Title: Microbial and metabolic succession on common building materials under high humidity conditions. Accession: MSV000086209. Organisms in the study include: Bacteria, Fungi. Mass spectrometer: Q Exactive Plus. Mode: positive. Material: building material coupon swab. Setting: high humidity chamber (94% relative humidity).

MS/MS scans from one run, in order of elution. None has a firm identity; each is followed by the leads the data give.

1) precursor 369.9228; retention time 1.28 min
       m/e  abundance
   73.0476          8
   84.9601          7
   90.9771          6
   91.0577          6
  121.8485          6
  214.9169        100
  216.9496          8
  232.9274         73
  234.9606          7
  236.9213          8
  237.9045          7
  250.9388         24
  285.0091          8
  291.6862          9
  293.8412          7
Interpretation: Likely inorganic or metal-containing ion. Confidence 0.80.

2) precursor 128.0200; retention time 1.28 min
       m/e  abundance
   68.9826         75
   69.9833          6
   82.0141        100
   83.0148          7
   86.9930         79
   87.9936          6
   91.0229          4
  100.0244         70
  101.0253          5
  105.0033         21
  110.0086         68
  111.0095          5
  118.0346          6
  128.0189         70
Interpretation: Probably not a sample metabolite as such: magnesium adduct ion, MgC3H6NO3+. Confidence 0.56.

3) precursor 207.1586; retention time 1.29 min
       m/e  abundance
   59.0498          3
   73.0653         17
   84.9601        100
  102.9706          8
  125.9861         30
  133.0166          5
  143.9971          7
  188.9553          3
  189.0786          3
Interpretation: C10H23O4+; most likely C10H22O4 as [M+H]+. No structure assigned. Some main peaks are unassigned, so the spectrum may be mixed.

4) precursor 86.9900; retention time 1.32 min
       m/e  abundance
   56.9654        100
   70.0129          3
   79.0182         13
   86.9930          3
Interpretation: Likely inorganic or metal-containing ion. Confidence 0.80.

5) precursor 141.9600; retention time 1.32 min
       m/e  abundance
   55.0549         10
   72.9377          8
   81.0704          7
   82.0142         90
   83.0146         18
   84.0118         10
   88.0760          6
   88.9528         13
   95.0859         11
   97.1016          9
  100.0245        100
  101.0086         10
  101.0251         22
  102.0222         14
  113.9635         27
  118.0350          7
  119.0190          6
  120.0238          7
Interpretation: No confident match or formula.

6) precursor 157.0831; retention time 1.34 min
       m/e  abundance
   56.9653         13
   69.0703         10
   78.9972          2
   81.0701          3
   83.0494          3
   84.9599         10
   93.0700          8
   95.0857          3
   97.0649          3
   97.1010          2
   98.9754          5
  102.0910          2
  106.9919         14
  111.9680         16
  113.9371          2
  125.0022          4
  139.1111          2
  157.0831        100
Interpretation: Ion formula probably C6H14NaO3+.

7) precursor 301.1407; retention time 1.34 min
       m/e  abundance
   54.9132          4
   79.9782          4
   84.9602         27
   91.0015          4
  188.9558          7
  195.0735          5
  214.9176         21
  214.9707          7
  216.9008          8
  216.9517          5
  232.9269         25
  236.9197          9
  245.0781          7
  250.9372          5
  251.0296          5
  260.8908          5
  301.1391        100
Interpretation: Ion formula probably C16H22NaO4+. This scan alone may not settle the call.

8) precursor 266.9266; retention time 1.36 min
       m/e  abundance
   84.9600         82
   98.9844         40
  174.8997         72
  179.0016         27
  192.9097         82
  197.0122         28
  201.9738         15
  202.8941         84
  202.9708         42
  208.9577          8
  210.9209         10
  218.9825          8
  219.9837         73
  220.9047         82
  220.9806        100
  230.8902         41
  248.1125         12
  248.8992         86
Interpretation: Likely inorganic or metal-containing ion. Confidence 0.80.

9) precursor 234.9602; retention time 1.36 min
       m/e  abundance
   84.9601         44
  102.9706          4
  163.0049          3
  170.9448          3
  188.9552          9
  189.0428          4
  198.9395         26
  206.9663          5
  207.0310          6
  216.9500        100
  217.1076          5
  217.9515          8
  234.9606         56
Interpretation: Likely inorganic or metal-containing ion. Confidence 0.80.

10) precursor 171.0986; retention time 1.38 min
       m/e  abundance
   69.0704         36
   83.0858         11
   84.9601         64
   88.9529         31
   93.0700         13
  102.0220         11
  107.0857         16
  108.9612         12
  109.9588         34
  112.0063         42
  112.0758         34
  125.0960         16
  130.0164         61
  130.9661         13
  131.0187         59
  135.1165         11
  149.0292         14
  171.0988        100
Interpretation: Ion formula probably C7H16NaO3+. This ion alone may not settle the call. Some main peaks are unassigned, so the spectrum may be mixed.

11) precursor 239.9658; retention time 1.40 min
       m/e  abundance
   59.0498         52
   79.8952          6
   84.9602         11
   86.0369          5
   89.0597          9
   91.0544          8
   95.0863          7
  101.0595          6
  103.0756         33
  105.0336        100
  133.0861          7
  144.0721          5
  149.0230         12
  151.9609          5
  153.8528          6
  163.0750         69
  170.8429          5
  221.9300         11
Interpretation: Likely inorganic or metal-containing ion. This scan alone may not settle the call. Confidence 0.78.

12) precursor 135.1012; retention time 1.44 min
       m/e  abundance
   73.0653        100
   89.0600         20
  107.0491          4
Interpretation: Likely 2-(2-Ethoxyethoxy)ethanol, CCOCCOCCO (C6H14O3, [M+H]+). Likely class: Organooxygen compounds. Confidence 0.80.
Ranked candidates for C6H14O3 [M+H]+: 2-(2-Ethoxyethoxy)ethanol, CCOCCOCCO: 0.80; not listed: 0.20
Peak formulas, by exact mass: 89.0600 = C4H9O2+ (loss of C2H6O); 73.0653 = C4H9O+ (piece *CCOCC)

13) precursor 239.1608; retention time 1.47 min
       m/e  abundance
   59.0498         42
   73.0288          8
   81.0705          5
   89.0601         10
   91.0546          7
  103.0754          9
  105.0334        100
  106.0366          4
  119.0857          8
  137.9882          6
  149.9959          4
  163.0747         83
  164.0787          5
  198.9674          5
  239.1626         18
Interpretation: Ion formula probably C12H24NaO3+. This spectrum alone may not be enough to confirm it.

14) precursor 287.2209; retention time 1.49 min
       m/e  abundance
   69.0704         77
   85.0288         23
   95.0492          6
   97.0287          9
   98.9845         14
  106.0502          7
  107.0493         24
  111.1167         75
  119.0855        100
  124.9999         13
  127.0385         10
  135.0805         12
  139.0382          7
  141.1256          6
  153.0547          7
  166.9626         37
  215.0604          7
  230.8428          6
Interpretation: Likely 2,2,4-Trimethyl-1,3-pentadienol diisobutyrate, CC(C)C(=O)OCC(C)(C)C(OC(=O)C(C)C)C(C)C (C16H30O4, [M+H]+). Confidence 0.77.
Ranked candidates for C16H30O4 [M+H]+: 2,2,4-Trimethyl-1,3-pentadienol diisobutyrate, CC(C)C(=O)OCC(C)(C)C(OC(=O)C(C)C)C(C)C: 0.77; not listed: 0.23
Peak formulas, by exact mass: 135.0805 = C9H11O+; 127.0385 = C6H7O3+; 119.0855 = C9H11+; 111.1167 = C8H15+; 107.0493 = C7H7O+; 97.0287 = C5H5O2+; 95.0492 = C6H7O+; 85.0288 = C4H5O2+; 69.0704 = C5H9+

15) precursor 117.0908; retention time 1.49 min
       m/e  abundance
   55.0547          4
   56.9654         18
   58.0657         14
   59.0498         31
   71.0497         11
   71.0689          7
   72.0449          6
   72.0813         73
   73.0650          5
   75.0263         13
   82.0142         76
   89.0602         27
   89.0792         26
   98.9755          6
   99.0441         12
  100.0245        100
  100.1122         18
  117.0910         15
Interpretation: C6H13O2+; most likely C6H12O2 as [M+H]+. No structure assigned. Some main peaks are unassigned, so the spectrum may be mixed.

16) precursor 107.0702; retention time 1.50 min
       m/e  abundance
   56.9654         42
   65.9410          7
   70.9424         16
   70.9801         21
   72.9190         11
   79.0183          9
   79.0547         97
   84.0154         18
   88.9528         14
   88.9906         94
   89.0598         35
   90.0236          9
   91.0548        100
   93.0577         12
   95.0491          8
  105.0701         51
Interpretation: Ion formula C4H11O3+; adduct and structure open. This scan alone may not settle the call. Some main peaks are unassigned, so the spectrum may be mixed.

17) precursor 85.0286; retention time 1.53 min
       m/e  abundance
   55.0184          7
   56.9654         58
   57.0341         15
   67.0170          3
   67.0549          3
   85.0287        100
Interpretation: Ion formula C4H5O2+; adduct and structure open. This scan alone may not settle the call.

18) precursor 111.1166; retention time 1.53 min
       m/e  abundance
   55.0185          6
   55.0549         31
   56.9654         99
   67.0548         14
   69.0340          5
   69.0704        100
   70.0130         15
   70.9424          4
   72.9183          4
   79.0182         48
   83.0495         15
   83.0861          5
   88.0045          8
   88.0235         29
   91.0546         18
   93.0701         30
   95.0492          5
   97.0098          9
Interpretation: Ion formula probably C8H15+. This scan alone may not settle the call.

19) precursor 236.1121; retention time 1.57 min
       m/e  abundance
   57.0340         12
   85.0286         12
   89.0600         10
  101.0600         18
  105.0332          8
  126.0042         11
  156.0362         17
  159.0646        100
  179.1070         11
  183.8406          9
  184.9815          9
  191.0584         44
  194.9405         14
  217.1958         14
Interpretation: Tentatively triacetin, CC(=O)OCC(COC(C)=O)OC(C)=O or a related isomer (C9H14O6, [M+NH4]+). Confidence 0.58.
Ranked candidates for C9H14O6 [M+NH4]+: triacetin, CC(=O)OCC(COC(C)=O)OC(C)=O: 0.39; not listed: 0.61
Peak formulas, by exact mass: 159.0646 = C7H11O4+ (loss of C2H7NO2); 105.0332 = C7H5O+; 101.0600 = C5H9O2+; 89.0600 = C4H9O2+; 85.0286 = C4H5O2+; 57.0340 = C3H5O+

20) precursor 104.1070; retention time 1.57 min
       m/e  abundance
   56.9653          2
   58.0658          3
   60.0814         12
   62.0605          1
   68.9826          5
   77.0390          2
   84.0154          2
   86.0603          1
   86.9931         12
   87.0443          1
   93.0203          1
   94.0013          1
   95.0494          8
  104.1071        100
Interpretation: Likely Choline, C[N+](C)(C)CCO (C5H14NO, [M]+).

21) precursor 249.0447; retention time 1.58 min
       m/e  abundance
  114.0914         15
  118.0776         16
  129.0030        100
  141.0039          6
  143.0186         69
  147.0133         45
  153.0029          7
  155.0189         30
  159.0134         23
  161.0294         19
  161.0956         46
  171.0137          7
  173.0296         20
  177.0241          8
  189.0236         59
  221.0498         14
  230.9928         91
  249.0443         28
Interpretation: Mass differences fit CO to 221.0498, C2H4O2 to 189.0236.

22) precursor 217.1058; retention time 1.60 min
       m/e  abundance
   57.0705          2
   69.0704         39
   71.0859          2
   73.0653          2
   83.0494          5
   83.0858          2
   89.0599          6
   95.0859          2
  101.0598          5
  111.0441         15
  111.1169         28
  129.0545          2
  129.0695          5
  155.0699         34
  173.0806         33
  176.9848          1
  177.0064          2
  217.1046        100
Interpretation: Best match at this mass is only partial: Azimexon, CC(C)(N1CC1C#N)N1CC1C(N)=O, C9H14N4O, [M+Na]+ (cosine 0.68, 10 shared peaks). Ranked ion formulas (unconfirmed): C10H17O5+ (score 0.75, explains 90%). If right, neutral C10H16O5, [M+H]+. Under C10H17O5+: main product ions: 173.0806 C8H13O4+, 155.0699 C8H11O3+, 129.0545 C6H9O3+, 111.1169 C8H15+, 111.0441 C6H7O2+, 101.0598 C5H9O2+, 95.0859 C7H11+, 89.0599 C4H9O2+, 83.0858 C6H11+, 83.0494 C5H7O+, 73.0653 C4H9O+, 71.0859 C5H11+, 69.0704 C5H9+, 57.0705 C4H9+.

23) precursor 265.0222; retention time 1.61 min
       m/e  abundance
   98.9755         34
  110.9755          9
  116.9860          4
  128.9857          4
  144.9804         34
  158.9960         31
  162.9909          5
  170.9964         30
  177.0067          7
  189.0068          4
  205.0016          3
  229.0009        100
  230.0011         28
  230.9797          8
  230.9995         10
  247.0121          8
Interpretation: Ranked ion formulas (unconfirmed): C5H15O8P2+ (score 0.64, explains 79%). If right, neutral C5H14O8P2, [M+H]+. Under C5H15O8P2+: fragment formulas: 247.0121 C5H13O7P2+, 229.0009 C5H11O6P2+, 177.0067 C2H11O5P2+, 170.9964 C3H9O4P2+, 162.9909 CH9O5P2+, 158.9960 C2H9O4P2+, 144.9804 CH7O4P2+, 128.9857 CH7O3P2+. Mass differences fit 2 H2O to 229.0009.

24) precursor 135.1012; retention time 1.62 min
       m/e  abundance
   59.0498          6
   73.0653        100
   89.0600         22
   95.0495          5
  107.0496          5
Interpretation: Likely 2-(2-Ethoxyethoxy)ethanol, CCOCCOCCO (C6H14O3, [M+H]+). Confidence 0.80.
Ranked candidates for C6H14O3 [M+H]+: 2-(2-Ethoxyethoxy)ethanol, CCOCCOCCO: 0.80; not listed: 0.20
Peak formulas, by exact mass: 89.0600 = C4H9O2+ (loss of C2H6O); 73.0653 = C4H9O+ (piece *CCOCC); 59.0498 = C3H7O+ (loss of C3H8O2)

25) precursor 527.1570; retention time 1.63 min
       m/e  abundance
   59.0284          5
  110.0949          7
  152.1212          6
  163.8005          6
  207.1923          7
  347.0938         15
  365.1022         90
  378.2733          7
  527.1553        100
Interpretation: Ion formula probably C18H32NaO16+. This scan alone may not settle the call.
